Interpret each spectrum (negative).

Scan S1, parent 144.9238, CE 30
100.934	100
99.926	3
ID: Reads as inorganic or metal-containing ion. A better scan would help confirm this. RT = 357 s

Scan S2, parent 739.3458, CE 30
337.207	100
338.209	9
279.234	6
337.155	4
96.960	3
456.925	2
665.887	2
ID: Ranked ion formulas (unconfirmed): C34H60ClN2O9S2- (86% of fragment height). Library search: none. RT = 358 s

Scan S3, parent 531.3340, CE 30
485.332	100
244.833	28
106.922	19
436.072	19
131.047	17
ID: Tentative composition C31H47O7-. RT = 358 s

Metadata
Species: Chryseobacterium timonianum
MS platform: Thermo Orbitrap Exploris 120
Study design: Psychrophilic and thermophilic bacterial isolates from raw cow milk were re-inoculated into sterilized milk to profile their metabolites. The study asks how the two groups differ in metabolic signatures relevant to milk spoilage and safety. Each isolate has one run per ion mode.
Run details: strain: isolate C5; treatment: psychrophilic isolate inoculated, 6.5 C for 10 days; group: psychrophile; material: sterilized milk culture; method: negative ion mode
Dataset: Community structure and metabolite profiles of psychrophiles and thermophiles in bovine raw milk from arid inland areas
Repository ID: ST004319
